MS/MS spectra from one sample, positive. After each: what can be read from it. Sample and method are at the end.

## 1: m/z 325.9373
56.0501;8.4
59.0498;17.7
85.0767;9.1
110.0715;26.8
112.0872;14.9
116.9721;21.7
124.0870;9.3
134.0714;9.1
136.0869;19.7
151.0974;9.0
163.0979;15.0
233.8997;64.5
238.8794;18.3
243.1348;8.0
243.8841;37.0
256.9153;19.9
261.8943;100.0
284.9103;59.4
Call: Low-mass fragments fit 124.0870 C6H10N3+, 112.0872 C5H10N3+, 110.0715 C5H8N3+, 85.0767 C4H9N2+, 59.0498 C3H7O+, 56.0501 C3H6N+. tR 10.6 min.

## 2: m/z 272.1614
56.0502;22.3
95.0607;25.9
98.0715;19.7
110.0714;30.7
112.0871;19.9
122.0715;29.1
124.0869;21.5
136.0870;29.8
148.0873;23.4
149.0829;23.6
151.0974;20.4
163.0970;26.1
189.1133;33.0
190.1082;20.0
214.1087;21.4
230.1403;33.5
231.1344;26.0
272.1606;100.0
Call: Low-mass fragments fit 136.0870 C7H10N3+, 124.0869 C6H10N3+, 122.0715 C6H8N3+, 112.0871 C5H10N3+, 110.0714 C5H8N3+, 98.0715 C4H8N3+, 95.0607 C5H7N2+, 56.0502 C3H6N+. tR 10.7 min.

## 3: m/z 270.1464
81.0452;13.0 C4H5N2+ loss of C9H11N5
81.0703;15.9 C6H9+ loss of C7H7N7
95.0609;12.6 C5H7N2+ loss of C8H9N5
110.0715;27.0 C5H8N3+ loss of C8H8N4
122.0712;13.9 C6H8N3+ loss of C7H8N4
136.0868;14.1 C7H10N3+ loss of C6H6N4
147.0666;14.2 C7H7N4+ loss of C6H9N3
148.0867;14.4 C8H10N3+ loss of C5H6N4
149.0819;15.1 C7H9N4+ loss of C6H7N3
161.0818;19.3 C8H9N4+ loss of C5H7N3
173.0820;13.0 C9H9N4+ loss of C4H7N3
187.0976;28.9 C10H11N4+ loss of C3H5N3
188.0928;14.8 C9H10N5+ loss of C4H6N2
228.1237;27.2 C12H14N5+ loss of CH2N2
229.1191;27.4 C11H13N6+ loss of C2H3N
243.1353;13.1 C12H15N6+ loss of HCN
253.1199;13.6 C13H13N6+ loss of NH3
270.1465;100.0 C13H16N7+ (precursor)
Call: Best ion formula, uncertain: C13H16N7+. Estimated probability 0.57. tR 10.7 min.

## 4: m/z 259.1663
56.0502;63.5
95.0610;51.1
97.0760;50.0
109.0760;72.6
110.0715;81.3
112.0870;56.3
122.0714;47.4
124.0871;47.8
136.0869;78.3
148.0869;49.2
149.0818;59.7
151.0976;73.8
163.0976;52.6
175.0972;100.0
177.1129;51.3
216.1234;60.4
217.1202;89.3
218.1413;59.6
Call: Precursor loses C3H6 to 217.1202. Low-mass fragments fit 148.0869 C8H10N3+, 136.0869 C7H10N3+, 124.0871 C6H10N3+, 122.0714 C6H8N3+, 112.0870 C5H10N3+, 110.0715 C5H8N3+, 109.0760 C6H9N2+, 97.0760 C5H9N2+, 95.0610 C5H7N2+, 56.0502 C3H6N+. tR 10.7 min.

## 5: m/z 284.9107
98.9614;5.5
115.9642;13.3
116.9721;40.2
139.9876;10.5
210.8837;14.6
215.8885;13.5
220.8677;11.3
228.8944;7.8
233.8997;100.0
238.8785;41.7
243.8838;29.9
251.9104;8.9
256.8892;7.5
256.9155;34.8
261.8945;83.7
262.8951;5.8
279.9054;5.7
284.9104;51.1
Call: Reads as inorganic or metal-containing ion. Estimated probability 0.80. tR 10.7 min.

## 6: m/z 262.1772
70.0657;29.7 C4H8N+ loss of C10H17NaO2
85.0763;43.2
97.0765;34.1
109.0763;32.8
110.0713;55.7
111.0919;53.1
112.0873;55.7
124.0868;42.9
136.0865;53.4
150.1026;30.0
151.0976;34.9
163.0973;29.5
175.0974;44.8
177.1135;34.1
178.1086;30.8
204.1246;29.5
245.1506;32.4 C14H22NaO2+ loss of NH3
262.1796;100.0 C14H25NNaO2+ (precursor)
Call: Best ion formula, uncertain: C14H25NNaO2+. This ion alone may not settle the call. Estimated probability 0.56. tR 10.8 min.

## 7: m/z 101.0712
56.0502;9.7 C3H6N+ loss of CH3NO
57.0454;5.2 C2H5N2+ loss of C2H4O
58.0532;5.6
58.0658;6.5 C3H8N+ loss of HNCO
59.0610;100.0 C2H7N2+ loss of C2H2O
60.0450;8.4 C2H6NO+ loss of C2H3N
72.0687;6.0
83.0244;4.1
84.0811;4.9
101.0712;10.0 C4H9N2O+ (precursor)
Call: C4H9N2O+; most likely C4H8N2O as [M+H]+. No structure assigned. Estimated probability 0.81. tR 10.8 min.

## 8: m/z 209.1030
83.0608;24.9 C4H7N2+ loss of C5H6N2O2
97.0763;28.1 C5H9N2+ loss of C4H4N2O2
98.0716;20.7 C4H8N3+ loss of C5H5NO2
110.0716;30.9 C5H8N3+ loss of C4H5NO2
111.0919;23.2 C6H11N2+ loss of C3H2N2O2
112.0871;26.0 C5H10N3+ loss of C4H3NO2
117.9596;22.9
122.0714;36.3 C6H8N3+ loss of C3H5NO2
123.0795;22.0 C6H9N3+•
124.0869;20.9 C6H10N3+ loss of C3H3NO2
138.1024;26.6 C7H12N3+ loss of C2HNO2
150.1024;32.9 C8H12N3+ loss of CHNO2
163.0976;100.0 C8H11N4+ loss of CH2O2
164.0817;33.2 C8H10N3O+ loss of CH3NO
165.1133;18.8 C8H13N4+ loss of CO2
166.1087;29.5
191.1287;21.1
209.1024;28.6 C9H13N4O2+ (precursor)
Call: Best ion formula, uncertain: C9H13N4O2+. Estimated probability 0.78. tR 10.8 min.

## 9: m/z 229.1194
81.0703;13.9 C6H9+ loss of C5H4N6
83.0861;11.6
95.0858;22.9 C7H11+ loss of C4H2N6
109.1014;16.2
110.0715;14.1 C5H8N3+ loss of C6H5N3
122.0715;13.5 C6H8N3+ loss of C5H5N3
146.0711;14.8 C8H8N3+ loss of C3H5N3
147.0663;36.6 C7H7N4+ loss of C4H6N2
148.0867;14.8 C8H10N3+ loss of C3H3N3
149.0822;14.3 C7H9N4+ loss of C4H4N2
161.0817;22.1 C8H9N4+ loss of C3H4N2
175.1478;12.6
187.0977;35.9 C10H11N4+ loss of CH2N2
188.0921;48.2
189.1001;14.9
202.1082;19.3 C10H12N5+ loss of HCN
212.0924;14.1 C11H10N5+ loss of NH3
229.1194;100.0 C11H13N6+ (precursor)
Call: Best ion formula, uncertain: C11H13N6+. This spectrum alone may not be enough to confirm it. Estimated probability 0.68. tR 10.8 min.

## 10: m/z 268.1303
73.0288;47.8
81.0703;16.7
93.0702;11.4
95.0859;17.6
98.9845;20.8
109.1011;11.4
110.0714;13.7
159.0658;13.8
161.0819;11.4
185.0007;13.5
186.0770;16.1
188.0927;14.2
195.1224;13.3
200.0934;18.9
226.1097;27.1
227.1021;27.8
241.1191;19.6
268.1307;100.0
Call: Precursor loses HCN to 241.1191. Low-mass fragments fit 110.0714 C5H8N3+, 109.1011 C8H13+, 95.0859 C7H11+, 93.0702 C7H9+, 81.0703 C6H9+, 73.0288 C3H5O2+. tR 10.8 min.

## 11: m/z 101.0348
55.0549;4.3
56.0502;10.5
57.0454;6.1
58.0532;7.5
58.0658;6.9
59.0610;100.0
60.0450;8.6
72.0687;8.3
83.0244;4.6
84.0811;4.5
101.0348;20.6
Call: C3H5N2O2+; most likely C3H4N2O2 as [M+H]+. No structure assigned. Much of the strong signal is not assigned to this ion. tR 10.8 min.

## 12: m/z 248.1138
95.0607;7.3 C5H7N2+ loss of C6H7N3O2
110.0715;6.4 C5H8N3+ loss of C6H6N2O2
112.0871;7.1 C5H10N3+ loss of C6H4N2O2
122.0712;5.8 C6H8N3+ loss of C5H6N2O2
124.0869;100.0 C6H10N3+ loss of C5H4N2O2
125.0906;8.9
136.0872;5.6 C7H10N3+ loss of C4H4N2O2
137.0820;44.4 C6H9N4+ loss of C5H5NO2
148.0866;6.3 C8H10N3+ loss of C3H4N2O2
161.0819;82.8 C8H9N4+ loss of C3H5NO2
165.0770;11.2 C7H9N4O+ loss of C4H5NO
165.1133;5.9 C8H13N4+ loss of C3HNO2
179.0924;69.1 C8H11N4O+ loss of C3H3NO
189.1133;5.6 C10H13N4+ loss of CHNO2
202.1083;14.9 C10H12N5+ loss of CH2O2
206.1397;5.5
207.0874;13.0 C9H11N4O2+ loss of C2H3N
220.1188;22.1 C10H14N5O+ loss of CO
Call: Best ion formula, uncertain: C11H14N5O2+. Estimated probability 0.61. tR 10.8 min.

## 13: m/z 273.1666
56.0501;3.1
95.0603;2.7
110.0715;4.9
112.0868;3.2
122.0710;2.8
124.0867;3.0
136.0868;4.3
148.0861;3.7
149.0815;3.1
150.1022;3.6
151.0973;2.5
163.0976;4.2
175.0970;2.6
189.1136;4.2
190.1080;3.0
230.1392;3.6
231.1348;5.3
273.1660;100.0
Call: Low-mass fragments fit 150.1022 C8H12N3+, 136.0868 C7H10N3+, 124.0867 C6H10N3+, 122.0710 C6H8N3+, 112.0868 C5H10N3+, 110.0715 C5H8N3+, 95.0603 C5H7N2+, 56.0501 C3H6N+. tR 10.8 min.

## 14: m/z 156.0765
69.0453;28.6 C3H5N2+ loss of C3H5NO2
70.0656;8.0 C4H8N+ loss of C2H2N2O2
72.0813;9.1 C4H10N+ loss of C2N2O2
84.0812;5.6 C5H10N+ loss of CN2O2
85.0400;7.3 C3H5N2O+ loss of C3H5NO
85.0764;5.6 C4H9N2+ loss of C2HNO2
97.0763;13.3 C5H9N2+ loss of CHNO2
98.0477;100.0
98.0967;10.0
109.0762;7.4
110.0714;51.8 C5H8N3+ histidine immonium
111.0917;8.6
112.0873;9.7 C5H10N3+ loss of CO2
114.0663;16.8 C4H8N3O+ loss of C2H2O
114.1027;19.5
138.1022;11.2
139.0739;80.1 C6H9N3O+•
156.0775;9.0 C6H10N3O2+ (precursor)
Call: [M+H]+ of C6H9N3O2, probably histidine, NC(Cc1c[nH]cn1)C(=O)O. Estimated probability 0.76. tR 10.9 min.
Possible structures for C6H9N3O2 [M+H]+ (probability): histidine, NC(Cc1c[nH]cn1)C(=O)O, p=76%; other, p=24%

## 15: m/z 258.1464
56.0502;14.6 C3H6N+
97.0760;11.9 C5H9N2+ loss of C7H7N5
109.0761;13.8 C6H9N2+ loss of C6H7N5
110.0715;27.2 C5H8N3+ loss of C7H8N4
112.0871;15.0 C5H10N3+ loss of C7H6N4
122.0713;13.4 C6H8N3+ loss of C6H8N4
134.0710;16.4 C7H8N3+ loss of C5H8N4
136.0865;17.7 C7H10N3+ loss of C5H6N4
148.0861;17.5
149.0816;18.4 C7H9N4+ loss of C5H7N3
150.1021;14.4 C8H12N3+ loss of C4H4N4
151.0977;14.9 C7H11N4+ loss of C5H5N3
163.0979;11.8 C8H11N4+ loss of C4H5N3
175.0975;28.5 C9H11N4+ loss of C3H5N3
176.0924;15.5 C8H10N5+ loss of C4H6N2
216.1241;32.1 C11H14N5+ loss of CH2N2
217.1187;29.0
258.1452;100.0 C12H16N7+ (precursor)
Call: Best ion formula, uncertain: C12H16N7+. This ion alone may not settle the call. Estimated probability 0.80. tR 10.9 min.

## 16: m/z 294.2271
56.0501;6.9
57.0706;17.7 C4H9+
59.0498;100.0 C3H7O+
81.0451;6.8
85.0762;14.3
87.0443;18.5 C4H7O2+
90.9770;53.6
101.0601;25.1 C5H9O2+ loss of C9H23NO3
110.0713;6.7
115.1119;15.7 C7H15O+ loss of C7H17NO4
115.9640;19.0
134.0710;7.4
158.9640;20.1
229.9566;16.5
247.9667;7.4
248.1613;7.5
252.9731;8.7
253.1187;15.7
Call: Best ion formula, uncertain: C14H32NO5+. Estimated probability 0.82. tR 10.9 min.

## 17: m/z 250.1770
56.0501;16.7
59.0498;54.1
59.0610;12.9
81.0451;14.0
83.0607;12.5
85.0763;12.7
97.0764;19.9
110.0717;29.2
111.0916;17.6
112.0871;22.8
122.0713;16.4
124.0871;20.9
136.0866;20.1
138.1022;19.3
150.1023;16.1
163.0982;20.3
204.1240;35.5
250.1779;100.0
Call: Best ion formula, uncertain: C13H25NNaO2+. This ion alone may not settle the call. tR 10.9 min.

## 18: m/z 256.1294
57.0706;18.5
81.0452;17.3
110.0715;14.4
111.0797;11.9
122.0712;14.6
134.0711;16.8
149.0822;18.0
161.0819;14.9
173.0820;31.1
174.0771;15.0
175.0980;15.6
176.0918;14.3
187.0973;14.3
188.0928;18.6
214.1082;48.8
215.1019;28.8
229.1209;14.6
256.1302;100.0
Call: Precursor loses C6H10O4 to 110.0715. Low-mass fragments fit 134.0711 C7H8N3+, 122.0712 C6H8N3+, 110.0715 C5H8N3+, 81.0452 C4H5N2+, 57.0706 C4H9+. tR 11.0 min.

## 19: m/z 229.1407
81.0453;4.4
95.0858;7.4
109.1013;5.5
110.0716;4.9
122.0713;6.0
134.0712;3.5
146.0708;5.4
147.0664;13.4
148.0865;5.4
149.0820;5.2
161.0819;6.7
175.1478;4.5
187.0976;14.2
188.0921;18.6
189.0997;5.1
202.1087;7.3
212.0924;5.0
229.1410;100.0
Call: Low-mass fragments fit 148.0865 C8H10N3+, 134.0712 C7H8N3+, 122.0713 C6H8N3+, 110.0716 C5H8N3+. tR 11.0 min.

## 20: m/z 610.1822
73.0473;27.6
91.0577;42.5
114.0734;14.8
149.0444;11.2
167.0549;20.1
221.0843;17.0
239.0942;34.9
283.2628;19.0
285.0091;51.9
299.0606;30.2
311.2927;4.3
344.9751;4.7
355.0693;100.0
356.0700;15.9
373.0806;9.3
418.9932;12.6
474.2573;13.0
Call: Reads as siloxane background ion. Estimated probability 0.95. tR 11.0 min.

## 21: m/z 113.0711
54.0345;13.9 C3H4N+ loss of C2H5NO
69.0340;4.6 C4H5O+ loss of CH4N2
70.0292;5.3 C3H4NO+ loss of C2H5N
70.0656;14.0 C4H8N+ loss of HNCO
71.0608;5.9 C3H7N2+ loss of C2H2O
83.0608;100.0 C4H7N2+ loss of CH2O
85.0764;4.5 C4H9N2+ loss of CO
95.0606;6.8 C5H7N2+ loss of H2O
96.0810;7.5
113.0712;8.5 C5H9N2O+ (precursor)
Call: C5H9N2O+; most likely C5H8N2O as [M+H]+. No structure assigned. Estimated probability 0.76. tR 11.1 min.

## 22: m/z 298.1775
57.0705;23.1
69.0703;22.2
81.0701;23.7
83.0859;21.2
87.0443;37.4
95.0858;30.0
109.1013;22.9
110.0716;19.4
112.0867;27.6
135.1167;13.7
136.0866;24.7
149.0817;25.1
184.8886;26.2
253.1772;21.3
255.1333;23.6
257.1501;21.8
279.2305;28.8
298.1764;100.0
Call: Low-mass fragments fit 136.0866 C7H10N3+, 135.1167 C10H15+, 112.0867 C5H10N3+, 110.0716 C5H8N3+, 109.1013 C8H13+, 95.0858 C7H11+, 87.0443 C4H7O2+, 83.0859 C6H11+, 81.0701 C6H9+, 69.0703 C5H9+, 57.0705 C4H9+. tR 11.1 min.

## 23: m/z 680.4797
57.0705;7.8 C4H9+ (piece *C(C)(C)C)
327.0766;9.5
383.1395;23.1 C22H24O4P+
439.2024;59.8 C26H32O4P+
440.2055;7.3
495.2650;100.0 C30H40O4P+ loss of C12H27N
496.2690;18.8
551.3277;47.6 C34H48O4P+ loss of C8H19N
552.3317;9.4
607.3903;41.1 C38H56O4P+ loss of C4H11N
608.3926;9.8
663.4512;23.2
664.4528;5.2
Call: [M+NH4]+ of C42H63O4P, probably Tris(2,4-di-tert-butylphenyl)phosphate, CC(C)(C)c1ccc(OP(=O)(Oc2ccc(C(C)(C)C)cc2C(C)(C)C)Oc2ccc(C(C)(C)C)cc2C(C)(C)C)c(C(C)(C)C)c1. Likely class: Organic phosphoric acids and derivatives. Estimated probability 0.86. tR 11.2 min.
Possible structures for C42H63O4P [M+NH4]+ (probability): Tris(2,4-di-tert-butylphenyl)phosphate, CC(C)(C)c1ccc(OP(=O)(Oc2ccc(C(C)(C)C)cc2C(C)(C)C)Oc2ccc(C(C)(C)C)cc2C(C)(C)C)c(C(C)(C)C)c1, p=86%; other, p=14%

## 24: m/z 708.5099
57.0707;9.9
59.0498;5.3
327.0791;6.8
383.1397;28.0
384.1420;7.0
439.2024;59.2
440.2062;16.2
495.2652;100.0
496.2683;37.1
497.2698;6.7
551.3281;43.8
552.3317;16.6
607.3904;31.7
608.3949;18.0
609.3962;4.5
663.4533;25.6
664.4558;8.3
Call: Precursor loses C2H7N to 663.4533. Low-mass fragments fit 59.0498 C3H7O+, 57.0707 C4H9+. Candidate ion formulas, none certain: C46H66N3O3+ 0.09. tR 11.2 min.

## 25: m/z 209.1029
59.0611;24.4 C2H7N2+ loss of C7H6N2O2
83.0607;29.6 C4H7N2+ loss of C5H6N2O2
97.0763;37.1 C5H9N2+ loss of C4H4N2O2
98.0716;23.7 C4H8N3+ loss of C5H5NO2
110.0714;32.1 C5H8N3+ loss of C4H5NO2
111.0554;23.9 C5H7N2O+ loss of C4H6N2O
111.0917;27.2 C6H11N2+ loss of C3H2N2O2
112.0872;30.0 C5H10N3+ loss of C4H3NO2
122.0714;44.6 C6H8N3+ loss of C3H5NO2
124.0870;27.2 C6H10N3+ loss of C3H3NO2
137.0819;27.7 C6H9N4+ loss of C3H4O2
138.1023;29.8 C7H12N3+ loss of C2HNO2
150.1023;43.2 C8H12N3+ loss of CHNO2
163.0976;100.0 C8H11N4+ loss of CH2O2
164.0817;29.2 C8H10N3O+ loss of CH3NO
166.1086;34.3
181.1085;23.0 C8H13N4O+ loss of CO
209.1025;25.3 C9H13N4O2+ (precursor)
Call: Best ion formula, uncertain: C9H13N4O2+. Estimated probability 0.78. tR 11.2 min.

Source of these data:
Acquired on: Q Exactive
Method: C18 positive ESI Q Exactive Plus
Run type: standard
Project: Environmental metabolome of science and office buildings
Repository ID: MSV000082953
